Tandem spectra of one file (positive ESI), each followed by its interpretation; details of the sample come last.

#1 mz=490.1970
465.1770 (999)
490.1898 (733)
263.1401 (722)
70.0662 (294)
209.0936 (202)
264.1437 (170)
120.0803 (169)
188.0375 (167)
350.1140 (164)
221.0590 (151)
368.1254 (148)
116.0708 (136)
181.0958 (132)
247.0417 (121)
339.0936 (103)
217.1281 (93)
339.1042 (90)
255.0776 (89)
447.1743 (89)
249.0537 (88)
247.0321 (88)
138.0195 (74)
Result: Low-mass fragments fit 116.0708 C5H10NO2+, 70.0662 C4H8N+. Elutes at 741 s.

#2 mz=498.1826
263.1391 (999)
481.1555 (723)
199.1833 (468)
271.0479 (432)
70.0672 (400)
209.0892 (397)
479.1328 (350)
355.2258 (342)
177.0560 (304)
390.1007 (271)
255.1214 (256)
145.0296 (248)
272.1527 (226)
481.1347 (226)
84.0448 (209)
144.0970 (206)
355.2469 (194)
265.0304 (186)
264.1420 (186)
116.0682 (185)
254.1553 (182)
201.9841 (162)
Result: Losses from the precursor: NH3 to 481.1555. Low-mass fragments fit 84.0448 C4H6NO+. Elutes at 741 s.

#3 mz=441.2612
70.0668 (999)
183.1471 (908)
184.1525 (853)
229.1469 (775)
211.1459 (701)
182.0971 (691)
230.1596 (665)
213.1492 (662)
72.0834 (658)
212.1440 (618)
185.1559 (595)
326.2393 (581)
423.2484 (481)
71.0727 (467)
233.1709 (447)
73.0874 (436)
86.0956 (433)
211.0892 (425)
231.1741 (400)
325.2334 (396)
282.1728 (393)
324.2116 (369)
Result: Low-mass fragments fit 86.0956 C5H12N+. Elutes at 742 s.

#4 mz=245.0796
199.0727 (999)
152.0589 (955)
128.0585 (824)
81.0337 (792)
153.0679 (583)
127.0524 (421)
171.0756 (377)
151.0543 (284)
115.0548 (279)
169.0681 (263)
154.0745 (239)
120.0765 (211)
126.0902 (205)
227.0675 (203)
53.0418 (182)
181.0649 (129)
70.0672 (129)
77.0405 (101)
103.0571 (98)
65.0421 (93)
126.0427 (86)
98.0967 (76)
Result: Tentative composition C14H13O4+. Another ion of the same compound would help confirm this. Much of the strong signal is not assigned to this ion. Elutes at 743 s.

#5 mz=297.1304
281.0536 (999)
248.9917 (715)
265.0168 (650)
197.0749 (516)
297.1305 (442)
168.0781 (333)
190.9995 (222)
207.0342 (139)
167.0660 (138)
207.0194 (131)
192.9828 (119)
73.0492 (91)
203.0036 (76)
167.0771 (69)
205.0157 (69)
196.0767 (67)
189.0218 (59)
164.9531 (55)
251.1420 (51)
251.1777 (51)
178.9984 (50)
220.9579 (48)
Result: Likely siloxane background ion. Estimated probability 0.95. Elutes at 743 s.

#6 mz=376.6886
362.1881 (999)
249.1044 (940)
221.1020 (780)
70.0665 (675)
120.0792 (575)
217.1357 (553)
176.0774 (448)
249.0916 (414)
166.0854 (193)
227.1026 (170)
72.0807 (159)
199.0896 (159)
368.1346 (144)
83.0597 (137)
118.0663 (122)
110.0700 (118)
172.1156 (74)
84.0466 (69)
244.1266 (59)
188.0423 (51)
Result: Low-mass fragments fit 118.0663 C8H8N+, 72.0807 C4H10N+. Elutes at 744 s.

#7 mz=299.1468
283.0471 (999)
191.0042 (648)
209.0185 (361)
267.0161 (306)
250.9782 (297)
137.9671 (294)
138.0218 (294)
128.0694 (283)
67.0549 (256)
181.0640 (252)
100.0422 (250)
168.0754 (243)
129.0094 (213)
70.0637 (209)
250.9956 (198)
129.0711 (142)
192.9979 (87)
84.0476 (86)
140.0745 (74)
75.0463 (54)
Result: Low-mass fragments fit 129.0711 C10H9+, 67.0549 C5H7+. Elutes at 745 s.

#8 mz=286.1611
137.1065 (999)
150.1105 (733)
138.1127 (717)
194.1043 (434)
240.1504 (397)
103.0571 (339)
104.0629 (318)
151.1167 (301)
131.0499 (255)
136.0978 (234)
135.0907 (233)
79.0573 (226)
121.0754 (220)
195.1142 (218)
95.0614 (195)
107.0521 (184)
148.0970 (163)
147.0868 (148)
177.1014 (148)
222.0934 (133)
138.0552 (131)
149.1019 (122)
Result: Low-mass fragments fit 148.0970 C6H14NO3+, 136.0978 C5H14NO3+, 95.0614 C5H7N2+. Elutes at 746 s.

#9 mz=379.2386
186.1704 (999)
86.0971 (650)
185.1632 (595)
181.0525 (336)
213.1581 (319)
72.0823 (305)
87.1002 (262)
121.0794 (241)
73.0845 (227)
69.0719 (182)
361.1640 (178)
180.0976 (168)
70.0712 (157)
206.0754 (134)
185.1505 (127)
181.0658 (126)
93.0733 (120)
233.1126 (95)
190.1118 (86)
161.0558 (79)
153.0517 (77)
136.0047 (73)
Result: Tentative composition C20H32N3O4+. The selected precursor is its M+1 isotope peak. Elutes at 747 s.

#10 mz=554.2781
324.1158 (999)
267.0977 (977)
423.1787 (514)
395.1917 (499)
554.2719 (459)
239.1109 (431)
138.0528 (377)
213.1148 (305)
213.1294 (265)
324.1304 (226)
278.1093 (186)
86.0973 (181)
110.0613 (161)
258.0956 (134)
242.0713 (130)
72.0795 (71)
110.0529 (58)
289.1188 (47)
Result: Low-mass fragments fit 110.0613 C6H8NO+, 86.0973 C5H12N+. Elutes at 747 s.

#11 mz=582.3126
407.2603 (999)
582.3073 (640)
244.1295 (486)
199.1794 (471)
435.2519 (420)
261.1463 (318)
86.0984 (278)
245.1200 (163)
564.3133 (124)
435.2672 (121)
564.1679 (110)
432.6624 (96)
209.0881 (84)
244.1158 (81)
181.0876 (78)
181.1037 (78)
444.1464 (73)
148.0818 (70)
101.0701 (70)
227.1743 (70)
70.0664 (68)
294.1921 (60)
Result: Low-mass fragments fit 101.0701 C4H9N2O+, 70.0664 C4H8N+. Elutes at 747 s.

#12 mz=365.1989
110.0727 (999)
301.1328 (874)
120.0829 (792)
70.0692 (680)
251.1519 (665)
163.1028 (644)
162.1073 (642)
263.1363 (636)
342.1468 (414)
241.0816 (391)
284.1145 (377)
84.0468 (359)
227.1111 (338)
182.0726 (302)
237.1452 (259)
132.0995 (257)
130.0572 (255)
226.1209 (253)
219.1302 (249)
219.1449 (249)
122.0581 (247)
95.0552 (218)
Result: Not annotated. Elutes at 748 s.

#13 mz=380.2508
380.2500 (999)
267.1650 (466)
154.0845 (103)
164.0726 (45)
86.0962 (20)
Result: Composition C18H35N3NaO4+; not identified further. Another ion of the same compound would help confirm this. Elutes at 750 s.

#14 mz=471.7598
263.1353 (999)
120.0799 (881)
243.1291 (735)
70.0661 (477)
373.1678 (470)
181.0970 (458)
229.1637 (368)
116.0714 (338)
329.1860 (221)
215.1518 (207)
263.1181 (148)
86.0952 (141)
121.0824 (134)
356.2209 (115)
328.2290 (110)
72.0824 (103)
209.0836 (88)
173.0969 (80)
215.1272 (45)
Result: Low-mass fragments fit 116.0714 C5H10NO2+, 70.0661 C4H8N+. Elutes at 753 s.

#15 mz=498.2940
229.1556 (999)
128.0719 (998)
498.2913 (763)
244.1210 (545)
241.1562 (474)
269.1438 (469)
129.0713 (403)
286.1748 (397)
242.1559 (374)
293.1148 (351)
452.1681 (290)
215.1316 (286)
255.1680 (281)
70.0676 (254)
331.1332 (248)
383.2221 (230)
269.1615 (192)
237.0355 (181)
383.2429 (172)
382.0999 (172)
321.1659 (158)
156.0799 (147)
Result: Low-mass fragments fit 128.0719 C6H10NO2+. Elutes at 753 s.

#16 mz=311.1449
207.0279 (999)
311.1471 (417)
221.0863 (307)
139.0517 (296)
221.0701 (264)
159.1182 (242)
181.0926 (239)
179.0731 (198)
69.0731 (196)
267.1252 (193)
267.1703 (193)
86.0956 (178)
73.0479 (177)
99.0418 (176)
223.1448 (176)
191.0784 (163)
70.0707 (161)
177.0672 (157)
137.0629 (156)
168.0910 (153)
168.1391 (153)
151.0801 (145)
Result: Low-mass fragments fit 168.1391 C10H18NO+, 159.1182 C12H15+, 86.0956 C5H12N+. Elutes at 754 s.

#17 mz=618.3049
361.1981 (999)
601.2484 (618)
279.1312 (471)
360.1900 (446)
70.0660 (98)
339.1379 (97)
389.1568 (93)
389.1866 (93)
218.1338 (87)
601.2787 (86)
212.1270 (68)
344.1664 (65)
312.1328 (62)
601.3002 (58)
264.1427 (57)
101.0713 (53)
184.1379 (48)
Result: Low-mass fragments fit 101.0713 C4H9N2O+, 70.0660 C4H8N+. Elutes at 756 s.

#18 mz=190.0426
190.0427 (999) (C9H8N3S+ precursor)
136.0215 (599) (C7H6NS+ loss of C2H2N2)
163.0325 (574) (C8H7N2S+ loss of HCN)
109.0125 (210)
65.0412 (98)
92.0510 (80)
68.9837 (41)
102.0352 (36)
51.0258 (30)
91.0531 (25)
78.0477 (24)
77.0428 (24)
Result: Tentative composition C9H8N3S+. The call may need more than this one scan. Estimated probability 0.55. Elutes at 758 s.
Possible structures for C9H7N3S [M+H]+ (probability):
- Tricyclazole, Cc1cccc2sc3nncn3c12: 0.26
- none of these: 0.74

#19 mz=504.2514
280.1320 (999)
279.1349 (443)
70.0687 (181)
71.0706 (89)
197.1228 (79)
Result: Likely formula C25H34N4O7 ([M+H]+, ion C25H35N4O7+). The selected precursor is its M+1 isotope peak. Estimated probability 0.87. Elutes at 762 s.

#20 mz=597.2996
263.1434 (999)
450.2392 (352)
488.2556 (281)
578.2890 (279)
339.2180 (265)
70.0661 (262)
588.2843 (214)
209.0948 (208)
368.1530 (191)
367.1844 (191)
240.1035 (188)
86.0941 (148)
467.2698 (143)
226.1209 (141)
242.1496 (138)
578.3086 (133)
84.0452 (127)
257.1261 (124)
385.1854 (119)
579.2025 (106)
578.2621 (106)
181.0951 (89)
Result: Low-mass fragments fit 84.0452 C4H6NO+, 70.0661 C4H8N+. Elutes at 762 s.

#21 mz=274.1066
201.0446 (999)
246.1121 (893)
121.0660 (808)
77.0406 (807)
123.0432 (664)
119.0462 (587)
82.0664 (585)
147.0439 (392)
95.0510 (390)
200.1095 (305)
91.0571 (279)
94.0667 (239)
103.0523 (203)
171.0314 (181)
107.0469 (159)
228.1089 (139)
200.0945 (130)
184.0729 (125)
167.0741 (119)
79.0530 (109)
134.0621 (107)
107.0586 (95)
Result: Likely formula C15H15NO4 ([M+H]+, ion C15H16NO4+). Much of the strong signal is not assigned to this ion. Elutes at 763 s.

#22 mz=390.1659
197.0915 (999) (C9H13N2O3+)
279.1346 (507) (C14H19N2O4+)
372.1649 (468)
344.1664 (450)
120.0813 (382) (C8H10N+)
207.0739 (349)
268.9975 (348)
357.0641 (344)
344.1116 (338) (C18H18NO6+ loss of CH6N2)
197.1180 (320) (C11H17O3+)
225.0914 (319) (C15H13O2+)
179.0839 (284)
110.0589 (223)
144.0800 (219) (C10H10N+)
252.9710 (193)
167.0695 (157) (C9H11O3+)
283.0439 (153)
267.0044 (149)
84.0425 (125)
147.0832 (110)
146.1041 (110)
169.0999 (99)
Result: Likely formula C19H23N3O6 ([M+H]+, ion C19H24N3O6+). Class: Carboxylic acids and derivatives. Estimated probability 0.78. Elutes at 763 s.
Possible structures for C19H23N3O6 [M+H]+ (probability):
- O=C1CCC(C(=O)N2CC(O)CC2C(=O)NC(Cc2ccccc2)C(=O)O)N1 (in silico): 0.11
- none of these: 0.89

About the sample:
Source given for the study: vinegar
Mass spectrometer: Agilent 5977B,  TripleTOF5600
This injection: material: commercial vinegar
Study: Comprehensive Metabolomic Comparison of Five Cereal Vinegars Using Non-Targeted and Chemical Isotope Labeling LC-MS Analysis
